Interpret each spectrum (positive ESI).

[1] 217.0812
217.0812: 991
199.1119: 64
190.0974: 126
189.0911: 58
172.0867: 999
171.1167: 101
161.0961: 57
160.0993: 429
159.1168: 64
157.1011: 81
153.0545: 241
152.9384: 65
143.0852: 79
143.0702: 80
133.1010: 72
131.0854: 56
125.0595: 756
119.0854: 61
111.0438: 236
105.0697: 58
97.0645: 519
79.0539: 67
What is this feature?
Small ions: 157.1011 C12H13+, 143.0702 C7H11O3+, 131.0854 C10H11+, 111.0438 C6H7O2+, 105.0697 C8H9+. Retention 320 s.

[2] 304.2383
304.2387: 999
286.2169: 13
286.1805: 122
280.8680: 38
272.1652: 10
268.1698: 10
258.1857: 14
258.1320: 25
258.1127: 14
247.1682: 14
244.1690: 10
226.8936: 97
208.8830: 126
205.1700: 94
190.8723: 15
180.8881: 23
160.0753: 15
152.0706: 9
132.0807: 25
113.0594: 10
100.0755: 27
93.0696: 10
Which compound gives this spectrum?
Best ion formula, uncertain: C18H30N3O+. This ion alone may not settle the call. Retention 321 s.

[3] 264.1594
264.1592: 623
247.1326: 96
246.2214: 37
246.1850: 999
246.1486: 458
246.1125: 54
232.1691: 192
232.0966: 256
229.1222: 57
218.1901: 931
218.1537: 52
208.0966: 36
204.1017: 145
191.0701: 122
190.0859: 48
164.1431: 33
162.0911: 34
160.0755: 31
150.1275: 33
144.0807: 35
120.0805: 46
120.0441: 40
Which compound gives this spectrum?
C15H22NO3+; most likely C15H21NO3 as [M+H]+. No structure assigned. Retention 327 s.

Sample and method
MS platform: Orbitrap Fusion Lumos
Study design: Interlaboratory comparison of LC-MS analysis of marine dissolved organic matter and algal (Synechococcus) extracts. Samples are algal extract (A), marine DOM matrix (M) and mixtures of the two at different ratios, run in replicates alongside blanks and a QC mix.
This injection: material: algal extract; method: positive mode, MS2, Orbitrap Fusion Lumos
Data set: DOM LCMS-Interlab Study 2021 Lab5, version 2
